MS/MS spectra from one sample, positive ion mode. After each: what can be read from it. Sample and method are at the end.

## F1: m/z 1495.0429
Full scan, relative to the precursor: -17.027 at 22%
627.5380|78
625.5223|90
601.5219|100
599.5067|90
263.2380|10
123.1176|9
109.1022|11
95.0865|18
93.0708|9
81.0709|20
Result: Tentative composition C83H150NO17P2+. Some main peaks are unassigned, so the spectrum may be mixed. It comes off at 15.9 min. Energy setting: 25.

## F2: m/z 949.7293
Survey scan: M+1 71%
949.7294|100 [precursor]
671.5043|3 [C43H68NaO4+]
667.4721|5
645.4884|4 [C41H66NaO4+]
621.4898|4 [C39H66NaO4+]
603.5374|4
493.3910|5
109.1021|5 [C8H13+]
95.0865|4 [C7H11+]
81.0709|5 [C6H9+]
Result: Tentative composition C61H98NaO6+. It comes off at 15.9 min. Energy setting: 25.

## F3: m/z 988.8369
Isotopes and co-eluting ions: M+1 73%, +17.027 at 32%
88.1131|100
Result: Tentative composition C64H110NO6+. This scan alone may not settle the call. It comes off at 15.9 min. Energy setting: 25.

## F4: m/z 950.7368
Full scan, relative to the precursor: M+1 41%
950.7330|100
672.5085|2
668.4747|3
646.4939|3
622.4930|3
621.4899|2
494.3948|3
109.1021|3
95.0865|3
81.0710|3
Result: Tentative composition C61H98NaO6+. It comes off at 16.0 min. Energy setting: 25.

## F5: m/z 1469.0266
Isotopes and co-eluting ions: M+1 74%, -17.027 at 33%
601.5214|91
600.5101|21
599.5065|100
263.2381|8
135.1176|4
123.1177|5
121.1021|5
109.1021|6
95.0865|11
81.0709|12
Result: Ion formula C81H148NO17P2+; adduct and structure open. Some main peaks are unassigned, so the spectrum may be mixed. It comes off at 16.0 min. Energy setting: 25.

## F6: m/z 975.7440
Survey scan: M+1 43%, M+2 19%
975.7440|100 [precursor]
695.5043|3 [C45H68NaO4+]
671.5053|2 [C43H68NaO4+]
669.4896|5 [C43H66NaO4+]
647.5026|9
646.4932|3
645.4865|2
625.5214|3 [C39H70NaO4+]
351.2314|2 [C22H32NaO2+]
81.0709|2 [C6H9+]
Result: Ion formula C63H100NaO6+; adduct and structure open. Class: Glycerolipids. This scan alone may not settle the call. It comes off at 16.0 min. Energy setting: 25.

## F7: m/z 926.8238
672.5082|13
648.5038|9
646.4917|17
645.4883|6
624.5086|6
596.4774|11
102.9670|16
102.1287|100
95.0865|6 [C7H11+]
88.1131|11
Result: Tentative composition C59H108NO6+. Class: Glycerolipids. This scan alone may not settle the call. The spectrum may be mixed. It comes off at 16.0 min. Energy setting: 25.

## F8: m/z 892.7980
623.5073|58
601.5226|37
577.5208|55
575.5049|29
547.4747|100 [C35H63O4+]
313.2753|49 [C19H37O3+]
121.1020|31 [C9H13+]
109.1021|36 [C8H13+]
95.0865|58 [C7H11+]
81.0709|55 [C6H9+]
Result: C55H106NO7+; most likely C55H102O7 as [M+NH4]+. No structure assigned. Class: Glycerolipids. This scan alone may not settle the call. The spectrum may be mixed. It comes off at 16.0 min. Energy setting: 25.

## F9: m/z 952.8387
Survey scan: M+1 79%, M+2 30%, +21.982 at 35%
102.1287|100
88.1131|6
85.1022|4 [C6H13+]
Result: Tentative composition C61H110NO6+. It comes off at 16.0 min. Energy setting: 25.

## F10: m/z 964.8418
603.5372|9
88.1131|100 [C5H14N+]
Result: Tentative composition C62H110NO6+. This scan alone may not settle the call. It comes off at 16.0 min. Energy setting: 25.

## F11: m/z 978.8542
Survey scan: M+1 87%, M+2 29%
102.1287|100
85.1021|5 [C6H13+]
Result: Tentative composition C63H112NO6+. It comes off at 16.0 min. Energy setting: 25.

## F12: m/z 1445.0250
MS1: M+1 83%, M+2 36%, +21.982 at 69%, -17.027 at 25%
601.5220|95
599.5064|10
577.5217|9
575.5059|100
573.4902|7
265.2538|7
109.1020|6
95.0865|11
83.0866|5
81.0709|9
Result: Ion formula C79H148NO17P2+; adduct and structure open. Some main peaks are unassigned, so the spectrum may be mixed. It comes off at 16.0 min. Energy setting: 25.

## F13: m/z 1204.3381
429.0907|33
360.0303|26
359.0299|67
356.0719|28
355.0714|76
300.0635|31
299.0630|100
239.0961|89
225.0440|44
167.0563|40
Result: Reads as siloxane background ion. It comes off at 16.0 min. Energy setting: 25.

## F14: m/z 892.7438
619.5370|44
601.5220|36 [C39H69O4+]
593.5174|47 [C37H69O5+]
577.5216|100 [C37H69O4+]
575.5056|39
547.4741|15
109.1021|18 [C8H13+]
95.0865|27 [C7H11+]
83.0865|15 [C6H11+]
81.0709|22 [C6H9+]
Result: Tentative composition C57H98NO6+. Class: Glycerolipids. The spectrum may be mixed. It comes off at 16.0 min. Energy setting: 25.

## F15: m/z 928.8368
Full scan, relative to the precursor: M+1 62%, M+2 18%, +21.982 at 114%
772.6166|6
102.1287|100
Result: Tentative composition C59H110NO6+. This scan alone may not settle the call. It comes off at 16.1 min. Energy setting: 25.

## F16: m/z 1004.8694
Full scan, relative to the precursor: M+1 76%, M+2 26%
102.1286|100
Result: Tentative composition C65H114NO6+. Class: Glycerolipids. It comes off at 16.1 min. Energy setting: 25.

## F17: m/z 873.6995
873.6977|100 [precursor]
619.4781|3 [C41H63O4+]
617.4559|6
601.5136|3
575.4999|7
574.4962|5
571.4755|3
97.0745|3
95.0866|4 [C7H11+]
81.0710|4 [C6H9+]
Result: Ion formula C55H94NaO6+; adduct and structure open. Class: Glycerolipids. This scan alone may not settle the call. The spectrum may be mixed. It comes off at 16.1 min. Energy setting: 25.

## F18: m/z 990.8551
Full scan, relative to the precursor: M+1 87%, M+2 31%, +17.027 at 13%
601.5224|8 [C39H69O4+]
88.1131|100
Result: Tentative composition C64H112NO6+. Class: Glycerolipids. This scan alone may not settle the call. It comes off at 16.1 min. Energy setting: 25.

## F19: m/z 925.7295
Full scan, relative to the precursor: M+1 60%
925.7294|100 [precursor]
647.5042|2 [C41H68NaO4+]
645.4888|5 [C41H66NaO4+]
643.4730|5 [C41H64NaO4+]
623.5052|5 [C39H68NaO4+]
621.4896|4 [C39H66NaO4+]
601.5214|3 [C37H70NaO4+]
102.8558|4
95.0865|2 [C7H11+]
81.0708|2 [C6H9+]
Result: Tentative composition C59H98NaO6+. It comes off at 16.1 min. Energy setting: 25.

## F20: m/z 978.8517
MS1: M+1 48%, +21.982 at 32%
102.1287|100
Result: Tentative composition C63H112NO6+. It comes off at 16.1 min. Energy setting: 25.

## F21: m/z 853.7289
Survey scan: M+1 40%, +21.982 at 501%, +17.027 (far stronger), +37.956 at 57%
853.7311|100 [precursor]
599.5065|47 [C39H67O4+]
573.4908|11 [C37H65O4+]
571.4743|12
543.4800|10 [C36H63O3+]
525.4695|10 [C36H61O2+]
311.2597|9 [C19H35O3+]
261.2226|11 [C18H29O+]
95.0865|13 [C7H11+]
81.0709|12 [C6H9+]
Result: C55H97O6+; most likely C55H96O6 as [M+H]+. No structure assigned. It comes off at 16.1 min. Energy setting: 25.

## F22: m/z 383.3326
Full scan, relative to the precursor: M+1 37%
383.3324|100 [precursor]
365.3223|1 [C27H41+ (H2O lost)]
360.0321|2
247.2429|1
163.1484|1
157.1016|1 [C12H13+]
109.1017|1 [C8H13+]
107.0500|1 [C7H7O+]
95.0865|1 [C7H11+]
81.0709|3 [C6H9+]
Result: [M+H]+ of C27H42O; best candidate, uncertain: 3,5-cholestadien-7-one, CC(C)CCCC(C)C1CCC2C3C(=O)C=C4C=CCCC4(C)C3CCC12C. Class: Steroids and steroid derivatives. It comes off at 16.1 min. Energy setting: 25.
Ranked candidates: 3,5-cholestadien-7-one, CC(C)CCCC(C)C1CCC2C3C(=O)C=C4C=CCCC4(C)C3CCC12C as [M+H]+: 0.50; CC(C)CCCC(C)C1CCC2C3=CC=C4CC(=O)CCC4(C)C3CCC21C as [M+H]+: 0.13; 7-Oxocholesterol, CC(C)CCCC(C)C1CCC2C3C(=O)C=C4CC(O)CCC4(C)C3CCC12C as [M+H-H2O]+: 0.04; CC(C)CCCC(C)C1CCC2C3C(C=O)=C4C=CCCC4(C)C3CCC12C as [M+H]+: 0.04; none of these: 0.29

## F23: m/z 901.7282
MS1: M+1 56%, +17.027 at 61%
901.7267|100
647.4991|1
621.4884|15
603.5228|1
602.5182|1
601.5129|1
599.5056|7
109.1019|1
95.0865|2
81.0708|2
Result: By mass alone: 109.1019 C8H13+, 95.0865 C7H11+, 81.0708 C6H9+. It comes off at 16.2 min. Energy setting: 25.

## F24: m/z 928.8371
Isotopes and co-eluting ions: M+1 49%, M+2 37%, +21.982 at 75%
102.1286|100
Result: Tentative composition C59H110NO6+. It comes off at 16.2 min. Energy setting: 25.

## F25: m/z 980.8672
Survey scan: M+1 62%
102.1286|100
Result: Tentative composition C63H114NO6+. This scan alone may not settle the call. It comes off at 16.2 min. Energy setting: 25.

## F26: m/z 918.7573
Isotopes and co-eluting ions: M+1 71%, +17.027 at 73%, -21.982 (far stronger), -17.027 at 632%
619.5338|51 [C39H71O5+]
617.5174|44 [C39H69O5+]
605.5529|100
575.5057|54
573.4904|39 [C37H65O4+]
279.2331|30 [C18H31O2+]
261.2224|26
109.1021|28 [C8H13+]
95.0864|51 [C7H11+]
81.0708|49 [C6H9+]
Result: Tentative composition C59H100NO6+. It comes off at 16.2 min. Energy setting: 25.

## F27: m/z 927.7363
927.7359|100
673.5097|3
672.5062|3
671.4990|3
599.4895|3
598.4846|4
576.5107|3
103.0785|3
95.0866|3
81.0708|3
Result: Tentative composition C59H98NaO6+. The selected precursor is its M+2 isotope peak. The spectrum may be mixed. It comes off at 16.2 min. Energy setting: 25.

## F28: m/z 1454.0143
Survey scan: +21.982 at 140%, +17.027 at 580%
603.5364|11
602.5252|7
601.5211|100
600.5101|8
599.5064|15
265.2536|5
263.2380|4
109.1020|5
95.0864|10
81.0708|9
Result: Ion formula C81H147O17P2+; adduct and structure open. Some main peaks are unassigned, so the spectrum may be mixed. It comes off at 16.2 min. Energy setting: 25.

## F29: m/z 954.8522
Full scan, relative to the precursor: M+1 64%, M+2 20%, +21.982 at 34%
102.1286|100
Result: Tentative composition C61H112NO6+. It comes off at 16.2 min. Energy setting: 25.

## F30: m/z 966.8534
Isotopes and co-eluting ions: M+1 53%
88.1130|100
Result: Tentative composition C62H112NO6+. It comes off at 16.2 min. Energy setting: 25.

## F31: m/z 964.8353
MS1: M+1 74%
88.1130|100 [C5H14N+]
Result: Tentative composition C62H110NO6+. This scan alone may not settle the call. It comes off at 16.2 min. Energy setting: 25.

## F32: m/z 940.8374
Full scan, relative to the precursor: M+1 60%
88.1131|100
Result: Tentative composition C60H110NO6+. It comes off at 16.2 min. Energy setting: 25.

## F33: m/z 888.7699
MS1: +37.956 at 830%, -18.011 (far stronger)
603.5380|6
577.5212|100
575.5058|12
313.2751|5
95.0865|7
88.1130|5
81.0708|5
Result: Ion formula C55H102NO7+; adduct and structure open. It comes off at 16.3 min. Energy setting: 25.

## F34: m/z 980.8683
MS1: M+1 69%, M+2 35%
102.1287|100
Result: Tentative composition C63H114NO6+. It comes off at 16.3 min. Energy setting: 25.

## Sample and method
Mass spectrometer: Thermo Q Exactive Plus Orbitrap
Study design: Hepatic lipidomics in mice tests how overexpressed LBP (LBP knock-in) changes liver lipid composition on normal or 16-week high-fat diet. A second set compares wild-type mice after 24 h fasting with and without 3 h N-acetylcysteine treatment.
Run type: pooled QC
Method: positive mode, reversed phase C18
This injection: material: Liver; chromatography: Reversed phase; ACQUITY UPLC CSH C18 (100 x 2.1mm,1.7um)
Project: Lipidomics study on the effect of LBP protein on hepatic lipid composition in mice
